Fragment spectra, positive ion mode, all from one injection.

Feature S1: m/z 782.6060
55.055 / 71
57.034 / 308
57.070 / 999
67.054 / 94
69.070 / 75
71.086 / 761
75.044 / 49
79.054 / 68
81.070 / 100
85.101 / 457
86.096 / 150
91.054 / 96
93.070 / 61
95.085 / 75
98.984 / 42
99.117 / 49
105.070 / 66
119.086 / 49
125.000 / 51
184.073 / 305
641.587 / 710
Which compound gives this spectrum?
Best ion formula, uncertain: C45H85NO7P+. Another ion of the same compound would help confirm this. Retention time: 5.6 min.
Assigned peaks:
641.587 C43H77O3+
184.073 C5H15NO4P+
125.000 C2H6O4P+
119.086 C9H11+
105.070 C8H9+
99.117 C7H15+
98.984 H4O4P+
95.085 C7H11+
93.070 C7H9+
91.054 C7H7+
86.096 C5H12N+
85.101 C6H13+
81.070 C6H9+
79.054 C6H7+
75.044 C3H7O2+
71.086 C5H11+
69.070 C5H9+
67.054 C5H7+
57.070 C4H9+
57.034 C3H5O+
55.055 C4H7+

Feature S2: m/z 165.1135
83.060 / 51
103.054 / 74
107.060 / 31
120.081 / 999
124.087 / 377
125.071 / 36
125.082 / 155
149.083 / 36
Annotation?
The ion is C8H13N4+. Retention time: 5.6 min.

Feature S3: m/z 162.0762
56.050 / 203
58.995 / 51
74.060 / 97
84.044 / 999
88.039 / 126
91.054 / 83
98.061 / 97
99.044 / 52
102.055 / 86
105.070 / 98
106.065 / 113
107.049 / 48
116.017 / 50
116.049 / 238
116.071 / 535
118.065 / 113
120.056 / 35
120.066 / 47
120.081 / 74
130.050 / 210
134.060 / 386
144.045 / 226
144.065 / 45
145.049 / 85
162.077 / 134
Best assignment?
[M+H]+ of C6H11NO4; a weak lead is Glutamic acid gamma methyl ester, COC(=O)CCC(N)C(=O)O or something close to it. Likely class: Carboxylic acids and derivatives. Retention time: 5.7 min.
Candidates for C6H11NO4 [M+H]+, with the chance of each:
Glutamic acid gamma methyl ester, COC(=O)CCC(N)C(=O)O, p=30%
Aminoadipate, NC(CCCC(=O)O)C(=O)O, p=4%
methyl glutamate, COC(=O)C(N)CCC(=O)O, p=3%
something else, p=63%
Assigned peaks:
162.077 precursor
144.065 C6H10NO3+
130.050 C5H8NO3+
120.066 C4H10NO3+
116.071 C5H10NO2+
102.055 C4H8NO2+
99.044 C5H7O2+
98.061 C5H8NO+
88.039 C3H6NO2+
84.044 C4H6NO+
74.060 C3H8NO+
56.050 C3H6N+

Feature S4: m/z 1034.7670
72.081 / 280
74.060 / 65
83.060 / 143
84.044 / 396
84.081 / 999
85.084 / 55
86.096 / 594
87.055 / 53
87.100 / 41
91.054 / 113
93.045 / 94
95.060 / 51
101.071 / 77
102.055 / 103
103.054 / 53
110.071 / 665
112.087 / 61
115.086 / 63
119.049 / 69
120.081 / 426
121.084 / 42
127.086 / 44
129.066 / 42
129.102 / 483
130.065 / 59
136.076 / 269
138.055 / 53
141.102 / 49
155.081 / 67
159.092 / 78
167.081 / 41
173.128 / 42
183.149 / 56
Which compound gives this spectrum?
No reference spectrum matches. No confident formula. Low-mass fragments fit 159.092 C10H11N2+, 155.081 C7H11N2O2+, 138.055 C7H8NO2+, 136.076 C8H10NO+, 130.065 C9H8N+, 129.102 C6H13N2O+, 120.081 C8H10N+, 115.086 C5H11N2O+, 112.087 C5H10N3+, 110.071 C5H8N3+, 103.054 C8H7+, 102.055 C4H8NO2+, 101.071 C4H9N2O+, 95.060 C5H7N2+, 93.045 C5H5N2+, 91.054 C7H7+, 87.055 C3H7N2O+, 86.096 C5H12N+, 84.081 C5H10N+, 84.044 C4H6NO+, 83.060 C4H7N2+, 74.060 C3H8NO+, 72.081 C4H10N+. Commonly read as 136.076 (tyrosine immonium), 120.081 (phenylalanine immonium), 110.071 (histidine immonium), though other structures fit. Retention time: 6.1 min.

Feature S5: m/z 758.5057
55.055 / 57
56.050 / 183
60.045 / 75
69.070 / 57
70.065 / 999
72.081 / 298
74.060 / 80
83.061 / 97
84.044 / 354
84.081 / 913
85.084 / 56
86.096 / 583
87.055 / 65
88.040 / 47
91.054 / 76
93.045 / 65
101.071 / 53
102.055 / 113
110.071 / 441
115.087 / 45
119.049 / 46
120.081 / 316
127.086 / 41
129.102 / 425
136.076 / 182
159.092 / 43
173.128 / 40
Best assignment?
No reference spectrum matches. Tentative formulas, best first: C41H68N5O8+ (97% of fragment height). Low-mass fragments fit 136.076 C8H10NO+, 129.102 C6H13N2O+, 120.081 C8H10N+, 110.071 C5H8N3+, 102.055 C4H8NO2+, 101.071 C4H9N2O+, 93.045 C5H5N2+, 91.054 C7H7+, 87.055 C3H7N2O+, 86.096 C5H12N+, 84.081 C5H10N+, 84.044 C4H6NO+, 83.061 C4H7N2+, 74.060 C3H8NO+, 72.081 C4H10N+, 70.065 C4H8N+, 69.070 C5H9+, 60.045 C2H6NO+, 56.050 C3H6N+, 55.055 C4H7+. Commonly read as 136.076 (tyrosine immonium), 120.081 (phenylalanine immonium), 110.071 (histidine immonium), though other structures fit. Retention time: 6.2 min.

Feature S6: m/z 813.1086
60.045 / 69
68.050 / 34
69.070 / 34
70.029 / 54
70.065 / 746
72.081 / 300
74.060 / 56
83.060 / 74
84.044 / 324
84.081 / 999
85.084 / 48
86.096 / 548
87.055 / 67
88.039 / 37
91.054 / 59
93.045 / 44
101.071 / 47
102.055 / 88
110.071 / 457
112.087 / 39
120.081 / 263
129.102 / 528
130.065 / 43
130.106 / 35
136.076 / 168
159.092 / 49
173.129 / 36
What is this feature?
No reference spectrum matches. No confident formula. Low-mass fragments fit 136.076 C8H10NO+, 129.102 C6H13N2O+, 120.081 C8H10N+, 110.071 C5H8N3+, 102.055 C4H8NO2+, 91.054 C7H7+, 87.055 C3H7N2O+, 86.096 C5H12N+, 84.081 C5H10N+, 84.044 C4H6NO+, 83.060 C4H7N2+, 74.060 C3H8NO+, 72.081 C4H10N+, 70.065 C4H8N+, 70.029 C3H4NO+, 60.045 C2H6NO+. Commonly read as 136.076 (tyrosine immonium), 120.081 (phenylalanine immonium), 110.071 (histidine immonium), though other structures fit. Retention time: 6.2 min.

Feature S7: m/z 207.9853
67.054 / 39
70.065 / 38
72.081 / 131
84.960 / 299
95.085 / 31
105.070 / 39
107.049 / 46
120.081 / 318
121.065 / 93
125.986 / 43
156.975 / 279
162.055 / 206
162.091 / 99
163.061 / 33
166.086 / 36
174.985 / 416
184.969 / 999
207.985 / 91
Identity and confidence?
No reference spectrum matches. No confident formula. Retention time: 6.7 min.

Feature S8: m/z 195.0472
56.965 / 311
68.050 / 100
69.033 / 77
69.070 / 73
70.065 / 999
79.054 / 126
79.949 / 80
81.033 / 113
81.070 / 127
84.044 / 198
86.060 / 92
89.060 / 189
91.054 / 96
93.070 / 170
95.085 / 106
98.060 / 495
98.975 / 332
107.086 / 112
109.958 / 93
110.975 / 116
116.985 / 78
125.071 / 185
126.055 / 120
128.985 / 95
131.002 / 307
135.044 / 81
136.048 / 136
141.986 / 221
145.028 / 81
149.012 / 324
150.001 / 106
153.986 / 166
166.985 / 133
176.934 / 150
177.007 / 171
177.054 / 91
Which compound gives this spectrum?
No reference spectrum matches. No confident formula. Low-mass fragments fit 107.086 C8H11+, 93.070 C7H9+, 91.054 C7H7+, 81.070 C6H9+, 81.033 C5H5O+, 79.054 C6H7+, 69.070 C5H9+, 69.033 C4H5O+. Retention time: 6.8 min.

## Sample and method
Mass spectrometer: Q Exactive
Run type: blank
Method: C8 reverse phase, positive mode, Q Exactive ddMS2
Title: Mice GIMap Small-Intestine Positive
